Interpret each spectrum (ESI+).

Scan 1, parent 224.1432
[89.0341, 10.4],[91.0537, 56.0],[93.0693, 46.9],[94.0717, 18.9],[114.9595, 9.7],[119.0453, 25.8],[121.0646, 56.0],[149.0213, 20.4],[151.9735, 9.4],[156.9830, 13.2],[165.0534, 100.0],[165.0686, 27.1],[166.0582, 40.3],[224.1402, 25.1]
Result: Mass differences fit C3H9N to 165.0686. RT = 0.3 min

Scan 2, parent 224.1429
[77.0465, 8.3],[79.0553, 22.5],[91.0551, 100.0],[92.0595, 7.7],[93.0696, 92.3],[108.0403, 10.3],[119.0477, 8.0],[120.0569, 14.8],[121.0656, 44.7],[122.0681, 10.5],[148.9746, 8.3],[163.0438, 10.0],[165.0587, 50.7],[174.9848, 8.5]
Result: Small ions: 79.0553 C6H7+. Formula candidates: C16H18N+ (score 0.40, explains 39%). RT = 0.5 min

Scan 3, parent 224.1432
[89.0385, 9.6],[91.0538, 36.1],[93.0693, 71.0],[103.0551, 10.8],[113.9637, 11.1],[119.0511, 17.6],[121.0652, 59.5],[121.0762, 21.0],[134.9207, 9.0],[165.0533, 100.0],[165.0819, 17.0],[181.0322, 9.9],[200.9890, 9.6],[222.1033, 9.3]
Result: Not annotated. RT = 0.5 min

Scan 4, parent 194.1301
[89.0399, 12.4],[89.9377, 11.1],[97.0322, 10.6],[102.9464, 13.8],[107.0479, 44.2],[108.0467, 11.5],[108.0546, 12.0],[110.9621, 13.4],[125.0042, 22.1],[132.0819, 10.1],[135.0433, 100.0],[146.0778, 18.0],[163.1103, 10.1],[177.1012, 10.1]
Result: Ion formula probably C10H16N3O+. This spectrum alone may not be enough to confirm it. RT = 1.5 min

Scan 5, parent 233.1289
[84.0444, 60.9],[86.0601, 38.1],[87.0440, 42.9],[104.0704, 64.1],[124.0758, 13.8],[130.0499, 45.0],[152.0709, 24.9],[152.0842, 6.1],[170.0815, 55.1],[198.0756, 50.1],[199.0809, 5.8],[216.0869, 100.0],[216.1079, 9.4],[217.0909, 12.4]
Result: Small ions: 104.0704 C4H10NO2+, 87.0440 C4H7O2+, 86.0601 C4H8NO+. RT = 1.5 min

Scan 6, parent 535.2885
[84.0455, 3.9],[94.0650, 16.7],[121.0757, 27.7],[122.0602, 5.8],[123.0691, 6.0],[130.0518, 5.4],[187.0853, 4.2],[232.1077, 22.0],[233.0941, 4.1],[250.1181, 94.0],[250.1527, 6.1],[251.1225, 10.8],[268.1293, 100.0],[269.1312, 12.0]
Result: Formula candidates: C28H43N2O6S+ (score 0.10, explains 100%). RT = 1.8 min

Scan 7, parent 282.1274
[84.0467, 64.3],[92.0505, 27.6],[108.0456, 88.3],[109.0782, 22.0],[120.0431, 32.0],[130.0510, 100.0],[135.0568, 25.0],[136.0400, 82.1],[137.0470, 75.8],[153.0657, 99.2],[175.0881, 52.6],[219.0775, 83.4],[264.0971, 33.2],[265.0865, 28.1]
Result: Formula candidates: C16H16N3O2+ (score 0.59, explains 75%). The first would be C16H15N3O2 as [M+H]+. Assuming C16H16N3O2+: peaks explained: 175.0881 C10H11N2O+, 153.0657 C7H9N2O2+, 136.0400 C7H6NO2+, 135.0568 C7H7N2O+, 120.0431 C7H6NO+, 108.0456 C6H6NO+, 92.0505 C6H6N+. RT = 2.0 min

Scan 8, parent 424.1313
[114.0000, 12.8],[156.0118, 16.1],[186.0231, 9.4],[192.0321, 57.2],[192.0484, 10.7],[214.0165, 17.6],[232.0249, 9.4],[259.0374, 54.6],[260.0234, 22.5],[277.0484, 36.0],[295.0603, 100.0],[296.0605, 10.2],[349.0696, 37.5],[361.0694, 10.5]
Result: Not annotated. RT = 2.2 min

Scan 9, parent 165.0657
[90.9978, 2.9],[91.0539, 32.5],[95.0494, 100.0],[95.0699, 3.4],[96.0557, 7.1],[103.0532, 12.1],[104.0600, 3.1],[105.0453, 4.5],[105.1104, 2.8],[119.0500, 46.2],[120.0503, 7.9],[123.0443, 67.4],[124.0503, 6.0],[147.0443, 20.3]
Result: Formula candidates: C8H9N2O2+ (score 0.48, explains 71%). RT = 2.3 min

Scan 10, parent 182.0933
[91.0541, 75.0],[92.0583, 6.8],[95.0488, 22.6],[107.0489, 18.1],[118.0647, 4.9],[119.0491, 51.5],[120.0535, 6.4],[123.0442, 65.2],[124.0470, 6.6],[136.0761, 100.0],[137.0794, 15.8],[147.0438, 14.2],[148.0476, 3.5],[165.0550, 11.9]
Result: Formula candidates: C8H12N3O2+ (score 0.34, explains 86%). RT = 2.3 min

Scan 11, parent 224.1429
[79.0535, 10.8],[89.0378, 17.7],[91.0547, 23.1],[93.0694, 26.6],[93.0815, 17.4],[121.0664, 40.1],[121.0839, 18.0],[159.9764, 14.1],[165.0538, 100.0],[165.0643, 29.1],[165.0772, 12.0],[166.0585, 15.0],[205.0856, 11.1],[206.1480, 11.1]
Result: Not annotated. RT = 2.6 min

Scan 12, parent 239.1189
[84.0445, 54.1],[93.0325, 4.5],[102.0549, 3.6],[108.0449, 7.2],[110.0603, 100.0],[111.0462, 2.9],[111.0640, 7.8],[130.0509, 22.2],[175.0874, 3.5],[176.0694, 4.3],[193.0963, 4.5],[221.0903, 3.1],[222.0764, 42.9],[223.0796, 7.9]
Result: Formula candidates: C15H15N2O+ (score 0.86, explains 64%). The first would be C15H14N2O as [M+H]+. Assuming C15H15N2O+: fragments: 110.0603 C6H8NO+, 108.0449 C6H6NO+, 93.0325 C6H5O+, 84.0445 C4H6NO+. RT = 2.7 min

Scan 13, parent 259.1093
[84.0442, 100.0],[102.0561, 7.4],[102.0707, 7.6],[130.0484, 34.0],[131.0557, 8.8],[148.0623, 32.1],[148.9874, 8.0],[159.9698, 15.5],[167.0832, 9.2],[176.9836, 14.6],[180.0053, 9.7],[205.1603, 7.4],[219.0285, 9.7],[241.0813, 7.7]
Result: Formula candidates: C14H15N2O3+ (score 0.50, explains 43%). The first would be C14H14N2O3 as [M+H]+. Assuming C14H15N2O3+: fragments: 167.0832 C8H11N2O2+, 130.0484 C5H8NO3+, 102.0561 C4H8NO2+, 84.0442 C4H6NO+. RT = 3.0 min

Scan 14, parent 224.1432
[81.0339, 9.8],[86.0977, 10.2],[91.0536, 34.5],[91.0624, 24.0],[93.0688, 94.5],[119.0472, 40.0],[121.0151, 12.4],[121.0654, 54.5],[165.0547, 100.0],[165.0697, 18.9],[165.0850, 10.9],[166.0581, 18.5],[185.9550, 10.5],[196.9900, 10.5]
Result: Mass differences fit C3H9N to 165.0697. Small ions: 86.0977 C5H12N+. RT = 3.0 min

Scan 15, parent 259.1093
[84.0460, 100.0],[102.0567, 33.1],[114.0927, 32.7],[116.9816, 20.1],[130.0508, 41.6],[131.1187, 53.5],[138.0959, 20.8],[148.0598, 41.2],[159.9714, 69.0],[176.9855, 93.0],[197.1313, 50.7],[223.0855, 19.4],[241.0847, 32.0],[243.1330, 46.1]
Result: Mass differences fit 2 H2O to 223.0855. Small ions: 102.0567 C4H8NO2+, 84.0460 C4H6NO+. RT = 3.0 min
